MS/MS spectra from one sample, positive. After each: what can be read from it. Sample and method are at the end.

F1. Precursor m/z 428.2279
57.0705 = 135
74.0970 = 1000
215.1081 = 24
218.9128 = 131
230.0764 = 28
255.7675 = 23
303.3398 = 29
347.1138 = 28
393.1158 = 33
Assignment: By mass alone: 74.0970 C4H12N+. Formula candidates: C21H34NO8+, score 0.23. Retention time: 2.9 min.

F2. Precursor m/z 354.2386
57.0704 = 78 [C4H9+]
74.0970 = 1000 [C4H12N+]
137.0610 = 37
218.1922 = 115
218.2193 = 56
218.8674 = 33
290.1043 = 48
303.3071 = 30
303.3427 = 38
308.1139 = 30
308.8989 = 70
319.1186 = 32
336.1058 = 36
336.1449 = 36
Assignment: Tentative composition C18H32N3O4+. Confidence 0.64. Retention time: 3.1 min.

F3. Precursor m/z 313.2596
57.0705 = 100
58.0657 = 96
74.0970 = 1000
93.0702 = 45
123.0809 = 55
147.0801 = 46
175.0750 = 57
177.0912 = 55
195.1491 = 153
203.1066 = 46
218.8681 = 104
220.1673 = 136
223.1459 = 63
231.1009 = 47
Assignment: By mass alone: 74.0970 C4H12N+. Formula candidates: C16H33N4O2+, score 0.11. Retention time: 3.0 min.

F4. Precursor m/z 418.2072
57.0705 = 123 [C4H9+]
74.0971 = 1000 [C4H12N+]
109.0649 = 40
189.0893 = 41
303.3365 = 55
340.7144 = 44
Assignment: Tentative composition C19H32NO9+. This ion alone may not settle the call. Confidence 0.76. Retention time: 3.0 min.

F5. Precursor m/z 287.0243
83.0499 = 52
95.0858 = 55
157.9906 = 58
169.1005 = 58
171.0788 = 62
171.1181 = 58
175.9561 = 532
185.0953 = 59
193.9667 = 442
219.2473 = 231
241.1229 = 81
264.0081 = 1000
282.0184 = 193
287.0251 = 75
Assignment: No annotation. Retention time: 3.0 min.

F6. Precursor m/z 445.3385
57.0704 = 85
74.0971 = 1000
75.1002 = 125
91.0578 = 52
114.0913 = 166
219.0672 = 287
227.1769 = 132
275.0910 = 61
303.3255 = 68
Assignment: By mass alone: 114.0913 C6H12NO+, 57.0704 C4H9+. Retention time: 3.1 min.

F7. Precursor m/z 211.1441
56.0501 = 44 [C3H6N+ (loss of C8H13NO2)]
69.0340 = 31 [C4H5O+ (loss of C7H14N2O)]
73.0527 = 29
74.0605 = 37 [C3H8NO+ (loss of C8H11NO)]
95.0858 = 30 [C7H11+ (loss of C4H8N2O2)]
111.0919 = 48 [C6H11N2+ (loss of C5H8O2)]
114.0915 = 29 [C6H12NO+ (loss of C5H7NO)]
123.0808 = 21 [C8H11O+ (loss of C3H8N2O)]
124.0755 = 89 [C7H10NO+ (loss of C4H9NO)]
125.0834 = 36
142.0865 = 107 [C7H12NO2+ (loss of C4H7N)]
163.1231 = 25 [C10H15N2+ (loss of CH4O2)]
181.1335 = 110 [C10H17N2O+ (loss of CH2O)]
211.1441 = 1000 [C11H19N2O2+ precursor]
Assignment: Tentative composition C11H19N2O2+. Confidence 0.82. Retention time: 2.8 min.

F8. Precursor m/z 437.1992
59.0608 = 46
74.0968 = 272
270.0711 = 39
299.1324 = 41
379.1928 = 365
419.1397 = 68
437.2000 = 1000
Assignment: By mass alone: 74.0968 C4H12N+, 59.0608 C2H7N2+. Retention time: 2.7 min.

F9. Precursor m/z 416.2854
57.0705 = 95 [C4H9+]
64.8820 = 23
74.0971 = 1000
75.1003 = 33
89.0602 = 552 [C4H9O2+]
97.9908 = 24
133.0862 = 351 [C6H13O3+]
177.1123 = 107 [C8H17O4+]
Assignment: Tentative composition C18H42NO9+. Confidence 0.57. Retention time: 2.8 min.

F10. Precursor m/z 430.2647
57.0707 = 90 [C4H9+]
74.0970 = 1000
75.1004 = 29
87.0448 = 87 [C4H7O2+]
89.0603 = 148 [C4H9O2+]
103.0394 = 183 [C4H7O3+]
133.0862 = 113 [C6H13O3+]
143.0695 = 29
143.0839 = 26
147.0659 = 35
209.8116 = 32
303.3498 = 33
331.1177 = 27
349.1284 = 46
Assignment: Tentative composition C18H40NO10+. Confidence 0.78. Retention time: 2.9 min.

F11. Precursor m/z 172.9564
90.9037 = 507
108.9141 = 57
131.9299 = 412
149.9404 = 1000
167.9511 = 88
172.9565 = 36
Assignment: Reads as inorganic or metal-containing ion. Confidence 0.80. Retention time: 2.8 min.

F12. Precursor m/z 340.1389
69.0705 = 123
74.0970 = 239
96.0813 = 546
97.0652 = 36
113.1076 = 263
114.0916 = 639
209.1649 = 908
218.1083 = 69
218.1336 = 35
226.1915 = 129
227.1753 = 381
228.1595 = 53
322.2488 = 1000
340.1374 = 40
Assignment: The ion is C16H22NO7+. This scan alone may not settle the call. Some main peaks are unassigned, so the spectrum may be mixed. Retention time: 3.0 min.

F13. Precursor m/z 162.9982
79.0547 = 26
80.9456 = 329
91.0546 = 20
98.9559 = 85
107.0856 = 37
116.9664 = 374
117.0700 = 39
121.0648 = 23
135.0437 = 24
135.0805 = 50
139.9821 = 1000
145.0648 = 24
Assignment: Reads as inorganic or metal-containing ion. This scan alone may not settle the call. Confidence 0.78. Retention time: 2.8 min.

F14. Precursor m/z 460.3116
55.0188 = 33
57.0705 = 75 [C4H9+]
74.0970 = 1000
87.0444 = 32
89.0602 = 621 [C4H9O2+]
107.8710 = 33
133.0859 = 364 [C6H13O3+]
133.9409 = 31
177.1123 = 64 [C8H17O4+]
200.0299 = 40
242.9137 = 33
267.3335 = 35
337.6942 = 38
415.2547 = 44 [C18H39O10+ (loss of C2H7N)]
Assignment: Tentative composition C20H46NO10+. Confidence 0.57. Retention time: 3.1 min.

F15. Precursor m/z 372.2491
57.0706 = 61 [C4H9+]
69.0706 = 31
74.0970 = 1000 [C4H12N+]
85.9464 = 29
96.0809 = 29
114.0917 = 554 [C6H12NO+]
131.1183 = 48 [C6H15N2O+]
218.0582 = 182
227.1755 = 347 [C12H23N2O2+ (loss of C6H11NO3)]
228.1593 = 87 [C12H22NO3+ (loss of C6H12N2O2)]
291.0857 = 36
303.3257 = 37
325.7170 = 29
337.1286 = 38
Assignment: Likely formula C18H33N3O5 ([M+H]+, ion C18H34N3O5+). Confidence 0.82. Retention time: 3.1 min.

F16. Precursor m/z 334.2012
57.0701 = 21 [C4H9+]
58.9326 = 24
74.0971 = 171 [C4H12N+]
122.0599 = 89 [C7H8NO+]
124.1121 = 66 [C8H14N+]
218.8818 = 130
228.1785 = 28
288.1255 = 40
316.1197 = 68
316.1910 = 320 [C19H26NO3+ (loss of H2O)]
334.2009 = 1000 [C19H28NO4+ precursor]
Assignment: Likely formula C19H27NO4 ([M+H]+, ion C19H28NO4+). Confidence 0.73. Retention time: 3.1 min.

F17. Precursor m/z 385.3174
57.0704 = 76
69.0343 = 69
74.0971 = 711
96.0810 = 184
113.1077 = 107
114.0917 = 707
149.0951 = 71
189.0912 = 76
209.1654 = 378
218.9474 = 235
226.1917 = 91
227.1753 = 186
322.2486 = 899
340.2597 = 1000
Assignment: Mass differences fit C2H7N to 340.2597. By mass alone: 114.0917 C6H12NO+, 113.1077 C6H13N2+, 96.0810 C6H10N+, 57.0704 C4H9+. Retention time: 3.1 min.

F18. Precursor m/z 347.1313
74.0971 = 128
75.1001 = 35
121.0656 = 21 [C8H9O+]
185.0968 = 30 [C13H13O+ (loss of H11NaO8)]
201.0924 = 22
213.0913 = 26
241.1220 = 22
255.1005 = 24
273.1139 = 22
283.0978 = 23
289.1261 = 321 [C11H22NaO7+ (loss of C2H2O2)]
301.1092 = 26
329.1064 = 43
347.1303 = 1000 [C13H24NaO9+ precursor]
Assignment: Tentatively COC(=O)COCCOCCOCCOCCOCC(=O)O (C13H24O9, [M+Na]+). Likely class: Carboxylic acids and derivatives. This ion alone may not settle the call. Confidence 0.52. Retention time: 3.1 min.

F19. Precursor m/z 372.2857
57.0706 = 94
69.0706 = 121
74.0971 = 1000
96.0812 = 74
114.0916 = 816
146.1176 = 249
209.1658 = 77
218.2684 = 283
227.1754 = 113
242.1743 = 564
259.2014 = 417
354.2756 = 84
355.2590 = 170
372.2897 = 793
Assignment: Mass differences fit NH3 to 355.2590. By mass alone: 146.1176 C7H16NO2+, 114.0916 C6H12NO+, 96.0812 C6H10N+. Retention time: 3.1 min.

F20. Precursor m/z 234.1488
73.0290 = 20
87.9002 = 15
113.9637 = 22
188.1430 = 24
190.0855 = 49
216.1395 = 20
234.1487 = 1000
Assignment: The ion is C14H20NO2+. Retention time: 2.8 min.

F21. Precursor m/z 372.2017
57.0706 = 116 [C4H9+]
68.0136 = 29
74.0971 = 1000 [C4H12N+]
89.0601 = 70 [C4H9O2+]
103.0395 = 173 [C4H7O3+]
143.0702 = 32
186.9627 = 29
190.1958 = 33
291.0867 = 34
337.1263 = 41
Assignment: Tentative composition C18H30NO7+. This scan alone may not settle the call. Confidence 0.82. Retention time: 2.8 min.

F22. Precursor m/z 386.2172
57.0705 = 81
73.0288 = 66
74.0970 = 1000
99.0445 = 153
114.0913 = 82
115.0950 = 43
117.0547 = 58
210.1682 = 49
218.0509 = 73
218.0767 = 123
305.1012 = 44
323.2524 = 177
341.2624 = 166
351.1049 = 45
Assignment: By mass alone: 117.0547 C5H9O3+, 114.0913 C6H12NO+, 99.0445 C5H7O2+, 74.0970 C4H12N+, 73.0288 C3H5O2+. Formula candidates: C19H32NO7+, score 0.36. Retention time: 3.0 min.

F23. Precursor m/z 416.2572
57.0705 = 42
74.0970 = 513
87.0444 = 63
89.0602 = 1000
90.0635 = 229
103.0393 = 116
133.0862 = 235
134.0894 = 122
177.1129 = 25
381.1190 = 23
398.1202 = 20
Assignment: Tentatively Nonaethylene glycol, OCCOCCOCCOCCOCCOCCOCCOCCOCCO (C18H38O10, [M+H]+). What was isolated is the M+1 isotope of that ion. Confidence 0.59. Retention time: 3.1 min.

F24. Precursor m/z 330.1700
59.0727 = 91
74.0971 = 942 [C4H12N+]
135.0804 = 97 [C9H11O+ (loss of C10H13NO3)]
147.0808 = 134 [C10H11O+ (loss of C9H13NO3)]
203.1072 = 129 [C13H15O2+ (loss of C6H9NO2)]
218.0854 = 488
218.1124 = 202
249.7406 = 94
270.1485 = 193 [C17H20NO2+ (loss of C2H4O2)]
295.0808 = 111
303.3361 = 172
312.1586 = 172
330.1692 = 1000 [C19H24NO4+ precursor]
Assignment: Tentative composition C19H24NO4+. Confidence 0.79. Retention time: 3.1 min.

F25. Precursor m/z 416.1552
57.0705 = 108 [C4H9+]
74.0971 = 1000
89.9078 = 29
155.8509 = 31
166.1492 = 27
191.0680 = 29
218.1978 = 178
303.0877 = 33
378.2814 = 31
Assignment: Tentative composition C18H26NO10+. This scan alone may not settle the call. Confidence 0.87. Retention time: 2.8 min.

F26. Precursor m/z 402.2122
57.0705 = 93 [C4H9+]
59.0496 = 65 [C3H7O+]
74.0971 = 1000 [C4H12N+]
87.0445 = 308 [C4H7O2+]
89.0602 = 744 [C4H9O2+]
103.0393 = 849 [C4H7O3+]
103.0757 = 43 [C5H11O2+]
131.0702 = 89 [C6H11O3+]
133.0861 = 321 [C6H13O3+]
147.0645 = 61 [C6H11O4+]
175.0956 = 35
177.1119 = 67 [C8H17O4+]
303.0845 = 38
349.1300 = 32
Assignment: Tentative composition C19H32NO8+. Confidence 0.64. Retention time: 2.9 min.

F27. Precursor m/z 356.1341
57.0705 = 81 [C4H9+]
74.0970 = 1000 [C4H12N+]
106.8633 = 39
107.8760 = 45
128.1078 = 50 [C7H14NO+]
161.0957 = 49 [C11H13O+ (loss of C5H9NO7)]
217.2602 = 52
217.8454 = 314
275.0880 = 49
292.1208 = 51
303.3236 = 98
309.9002 = 86
320.1134 = 56 [C16H18NO6+ (loss of 2 H2O)]
356.1340 = 57 [C16H22NO8+ precursor]
Assignment: Likely formula C16H21NO8 ([M+H]+, ion C16H22NO8+). This scan alone may not settle the call. Confidence 0.78. Retention time: 2.8 min.

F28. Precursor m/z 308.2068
57.0703 = 96 [C4H9+]
74.0970 = 1000 [C4H12N+]
82.0253 = 48
106.9084 = 41
124.0750 = 50 [C7H10NO+ (loss of C7H20O5)]
162.0896 = 45
230.0819 = 39
244.0993 = 59
290.1024 = 55
290.1370 = 88
291.1355 = 52
Assignment: Tentative composition C14H30NO6+. This ion alone may not settle the call. Confidence 0.81. Retention time: 2.8 min.

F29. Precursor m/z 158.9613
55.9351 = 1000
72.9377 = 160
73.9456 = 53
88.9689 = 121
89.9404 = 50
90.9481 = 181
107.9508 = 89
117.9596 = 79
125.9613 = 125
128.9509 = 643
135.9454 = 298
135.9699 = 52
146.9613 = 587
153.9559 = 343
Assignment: Reads as inorganic or metal-containing ion. Confidence 0.80. Retention time: 2.9 min.

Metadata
Source given for the study: environmental samples
Mass spectrometer: Q Exactive
Preparation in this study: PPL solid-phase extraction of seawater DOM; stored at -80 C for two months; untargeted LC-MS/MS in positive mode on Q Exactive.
Method: LC-MS/MS positive mode, Q Exactive
Material: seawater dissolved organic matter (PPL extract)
Setting: shipboard incubation experiment
Dataset: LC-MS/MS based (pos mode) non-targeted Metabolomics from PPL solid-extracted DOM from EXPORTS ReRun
Tags: dom, EXPORTS, Marine Metabolomics
